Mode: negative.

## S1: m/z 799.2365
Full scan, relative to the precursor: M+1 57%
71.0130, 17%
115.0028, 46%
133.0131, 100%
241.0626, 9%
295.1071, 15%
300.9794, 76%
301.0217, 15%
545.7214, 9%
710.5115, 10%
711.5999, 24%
No formula scored well. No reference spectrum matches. RT = 1.4 min Energy setting: 40.

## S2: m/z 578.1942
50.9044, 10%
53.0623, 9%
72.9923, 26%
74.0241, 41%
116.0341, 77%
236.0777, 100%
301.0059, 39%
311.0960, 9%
No formula scored well. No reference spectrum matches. RT = 1.4 min Energy setting: 40.

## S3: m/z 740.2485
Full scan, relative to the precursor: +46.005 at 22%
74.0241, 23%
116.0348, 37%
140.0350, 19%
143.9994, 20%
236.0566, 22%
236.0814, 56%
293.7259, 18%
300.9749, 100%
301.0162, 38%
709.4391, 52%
No formula scored well. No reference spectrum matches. RT = 1.4 min Energy setting: 40.

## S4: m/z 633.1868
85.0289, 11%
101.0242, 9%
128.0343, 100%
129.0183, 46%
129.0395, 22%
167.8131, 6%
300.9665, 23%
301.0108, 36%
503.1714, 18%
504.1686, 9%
No formula scored well. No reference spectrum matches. The spectrum may be mixed. RT = 1.4 min Energy setting: 40.

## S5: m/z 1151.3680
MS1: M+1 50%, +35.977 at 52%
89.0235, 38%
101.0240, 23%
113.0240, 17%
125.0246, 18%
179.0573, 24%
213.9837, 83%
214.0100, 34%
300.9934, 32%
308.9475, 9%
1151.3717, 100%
No formula scored well. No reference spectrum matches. RT = 1.5 min Energy setting: 40.

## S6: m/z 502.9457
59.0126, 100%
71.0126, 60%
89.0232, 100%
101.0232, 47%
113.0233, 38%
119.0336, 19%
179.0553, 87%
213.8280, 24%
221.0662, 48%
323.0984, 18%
No formula scored well. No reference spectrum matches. RT = 1.5 min Energy setting: 40.

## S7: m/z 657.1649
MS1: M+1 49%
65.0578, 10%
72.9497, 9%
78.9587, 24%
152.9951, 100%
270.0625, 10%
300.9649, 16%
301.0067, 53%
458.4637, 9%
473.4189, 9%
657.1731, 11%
Candidate ion formulas, none certain: C35H30ClN2O9- (score 0.11, explains 64%). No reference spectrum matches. RT = 1.5 min Energy setting: 40.

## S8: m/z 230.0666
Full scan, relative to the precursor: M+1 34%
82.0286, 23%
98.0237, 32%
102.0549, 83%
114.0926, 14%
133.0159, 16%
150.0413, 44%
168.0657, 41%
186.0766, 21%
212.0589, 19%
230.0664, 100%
Mass differences fit CO2 to 186.0766, C5H8O4 to 98.0237. No formula scored well. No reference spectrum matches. RT = 1.5 min Energy setting: 40.

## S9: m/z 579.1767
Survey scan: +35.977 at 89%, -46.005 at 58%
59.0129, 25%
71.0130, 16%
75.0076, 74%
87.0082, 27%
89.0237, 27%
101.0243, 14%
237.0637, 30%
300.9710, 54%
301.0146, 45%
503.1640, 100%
No formula scored well. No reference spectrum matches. RT = 1.5 min Energy setting: 40.

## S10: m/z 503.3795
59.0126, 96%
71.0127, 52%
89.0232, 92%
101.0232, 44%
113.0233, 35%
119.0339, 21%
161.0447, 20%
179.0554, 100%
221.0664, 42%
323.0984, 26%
No formula scored well. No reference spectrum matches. The spectrum may be mixed. RT = 1.5 min Energy setting: 40.

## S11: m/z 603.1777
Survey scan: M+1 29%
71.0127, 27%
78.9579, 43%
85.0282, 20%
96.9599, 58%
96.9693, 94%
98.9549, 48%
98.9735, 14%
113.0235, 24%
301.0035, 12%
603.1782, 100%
No formula scored well. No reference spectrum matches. RT = 1.5 min Energy setting: 40.

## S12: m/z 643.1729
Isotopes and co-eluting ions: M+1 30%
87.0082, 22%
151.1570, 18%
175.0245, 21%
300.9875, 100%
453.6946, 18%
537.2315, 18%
Best ion formula, uncertain: C24H35O20-. RT = 1.6 min Energy setting: 40.
Fragment ions: 300.9875: C3H9O16-; 175.0245: C6H7O6-; 87.0082: C3H3O3-

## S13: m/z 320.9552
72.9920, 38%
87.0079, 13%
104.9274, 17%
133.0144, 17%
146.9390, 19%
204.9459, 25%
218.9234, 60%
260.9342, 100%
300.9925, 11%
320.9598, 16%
Likely inorganic or metal-containing ion. RT = 1.7 min Energy setting: 40.

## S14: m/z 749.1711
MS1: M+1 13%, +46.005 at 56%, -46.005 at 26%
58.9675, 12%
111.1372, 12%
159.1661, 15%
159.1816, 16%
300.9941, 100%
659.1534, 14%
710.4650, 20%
Candidate ion formulas, none certain: C30H38O20P- (score 0.08, explains 42%). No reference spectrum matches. RT = 1.9 min Energy setting: 40.

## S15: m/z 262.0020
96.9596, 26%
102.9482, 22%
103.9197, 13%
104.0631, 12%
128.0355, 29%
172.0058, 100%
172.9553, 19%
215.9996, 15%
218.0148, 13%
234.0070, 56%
Candidate ion formulas, none certain: C8H8NO7S- (score 0.63, explains 45%). Top candidate: [M-H]- of C8H9NO7S. Assuming C8H8NO7S-: assigned ions: 234.0070 C7H8NO6S-, 172.0058 C6H6NO3S-, 128.0355 C5H6NO3-, 96.9596 HO4S-. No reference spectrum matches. RT = 1.9 min Energy setting: 40.

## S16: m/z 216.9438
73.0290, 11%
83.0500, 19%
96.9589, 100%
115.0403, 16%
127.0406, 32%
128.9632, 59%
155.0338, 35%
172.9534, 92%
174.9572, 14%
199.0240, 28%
Mass differences fit CO2 to 172.9534. No formula scored well. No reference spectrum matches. The spectrum may be mixed. RT = 2.0 min Energy setting: 40.

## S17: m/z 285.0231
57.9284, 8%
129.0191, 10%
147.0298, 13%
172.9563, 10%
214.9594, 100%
Likely inorganic or metal-containing ion. The spectrum may be mixed. RT = 2.0 min Energy setting: 40.

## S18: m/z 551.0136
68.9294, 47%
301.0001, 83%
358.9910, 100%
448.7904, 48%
Best ion formula, uncertain: C22H15O15S-. The spectrum may be mixed. RT = 2.0 min Energy setting: 40.

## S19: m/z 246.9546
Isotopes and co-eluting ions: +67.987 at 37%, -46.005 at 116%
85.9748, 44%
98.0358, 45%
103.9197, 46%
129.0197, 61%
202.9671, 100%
Likely inorganic or metal-containing ion. RT = 2.1 min Energy setting: 40.

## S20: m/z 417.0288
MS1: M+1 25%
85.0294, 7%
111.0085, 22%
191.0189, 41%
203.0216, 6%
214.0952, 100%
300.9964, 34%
No formula scored well. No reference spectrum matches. RT = 2.1 min Energy setting: 40.

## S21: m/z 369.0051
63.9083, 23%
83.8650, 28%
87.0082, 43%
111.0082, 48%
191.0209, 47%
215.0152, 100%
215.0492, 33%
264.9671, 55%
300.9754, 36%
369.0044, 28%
No formula scored well. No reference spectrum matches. The spectrum may be mixed. RT = 2.1 min Energy setting: 40.

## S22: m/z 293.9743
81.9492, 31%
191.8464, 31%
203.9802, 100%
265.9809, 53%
Likely inorganic or metal-containing ion. RT = 2.1 min Energy setting: 40.

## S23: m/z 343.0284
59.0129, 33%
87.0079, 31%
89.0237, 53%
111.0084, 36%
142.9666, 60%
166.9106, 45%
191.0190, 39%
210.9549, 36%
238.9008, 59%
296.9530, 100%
No formula scored well. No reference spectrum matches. The spectrum may be mixed. RT = 2.1 min Energy setting: 40.

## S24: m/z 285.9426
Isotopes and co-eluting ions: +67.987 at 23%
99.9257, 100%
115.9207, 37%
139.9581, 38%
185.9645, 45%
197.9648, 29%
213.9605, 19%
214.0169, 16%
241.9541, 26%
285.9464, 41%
Likely inorganic or metal-containing ion. RT = 2.2 min Energy setting: 40.

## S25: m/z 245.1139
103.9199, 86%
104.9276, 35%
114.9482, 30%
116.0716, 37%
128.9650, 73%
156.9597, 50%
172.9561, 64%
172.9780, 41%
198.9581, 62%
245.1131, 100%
Mass differences fit C5H7NO3 to 116.0716. No formula scored well. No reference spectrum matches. The spectrum may be mixed. RT = 2.2 min Energy setting: 40.

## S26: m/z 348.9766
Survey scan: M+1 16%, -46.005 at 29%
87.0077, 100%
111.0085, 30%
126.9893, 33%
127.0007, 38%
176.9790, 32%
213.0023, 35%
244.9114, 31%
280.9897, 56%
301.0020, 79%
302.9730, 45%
No formula scored well. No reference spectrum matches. RT = 2.2 min Energy setting: 40.

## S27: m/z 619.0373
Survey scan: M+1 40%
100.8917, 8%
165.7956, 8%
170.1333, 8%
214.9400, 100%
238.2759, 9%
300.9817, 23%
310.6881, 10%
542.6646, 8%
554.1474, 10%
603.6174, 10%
Likely inorganic or metal-containing ion. RT = 2.2 min Energy setting: 40.

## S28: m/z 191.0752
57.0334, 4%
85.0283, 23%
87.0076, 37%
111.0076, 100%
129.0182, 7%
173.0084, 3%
Best ion formula, uncertain: C8H15O3S-. This spectrum alone may not be enough to confirm it. Some main peaks are unassigned, so the spectrum may be mixed. The spectrum may be mixed. RT = 2.2 min Energy setting: 40.

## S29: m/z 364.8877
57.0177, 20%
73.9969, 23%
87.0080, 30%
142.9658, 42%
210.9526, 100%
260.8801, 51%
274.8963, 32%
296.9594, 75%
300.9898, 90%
Likely inorganic or metal-containing ion. The spectrum may be mixed. RT = 2.2 min Energy setting: 40.

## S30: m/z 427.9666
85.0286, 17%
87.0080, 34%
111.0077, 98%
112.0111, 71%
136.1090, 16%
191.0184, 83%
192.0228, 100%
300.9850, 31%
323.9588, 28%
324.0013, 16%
No formula scored well. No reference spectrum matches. The spectrum may be mixed. RT = 2.2 min Energy setting: 40.

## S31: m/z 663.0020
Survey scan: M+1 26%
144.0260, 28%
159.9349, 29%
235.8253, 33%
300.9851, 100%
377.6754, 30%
Likely inorganic or metal-containing ion. RT = 2.2 min Energy setting: 40.

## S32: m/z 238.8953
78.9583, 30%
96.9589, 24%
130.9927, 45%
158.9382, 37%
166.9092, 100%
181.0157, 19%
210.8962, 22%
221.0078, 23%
Likely inorganic or metal-containing ion. The spectrum may be mixed. RT = 2.3 min Energy setting: 40.

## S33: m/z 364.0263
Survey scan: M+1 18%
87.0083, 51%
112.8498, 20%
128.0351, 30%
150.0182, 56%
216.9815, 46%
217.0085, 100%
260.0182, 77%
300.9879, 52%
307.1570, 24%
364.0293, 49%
No formula scored well. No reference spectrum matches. RT = 2.3 min Energy setting: 40.

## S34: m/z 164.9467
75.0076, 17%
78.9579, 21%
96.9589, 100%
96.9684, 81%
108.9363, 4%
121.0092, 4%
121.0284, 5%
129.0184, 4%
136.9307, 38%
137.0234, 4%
Likely inorganic or metal-containing ion. The spectrum may be mixed. RT = 2.3 min Energy setting: 40.

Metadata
Sample origin: Triticum aestivum
Instrument: Thermo Q Exactive HF-X Orbitrap
Strain: Zhoumai 22
Method: negative polarity, C18
Extract: 80% methanol
Material: grain
Sample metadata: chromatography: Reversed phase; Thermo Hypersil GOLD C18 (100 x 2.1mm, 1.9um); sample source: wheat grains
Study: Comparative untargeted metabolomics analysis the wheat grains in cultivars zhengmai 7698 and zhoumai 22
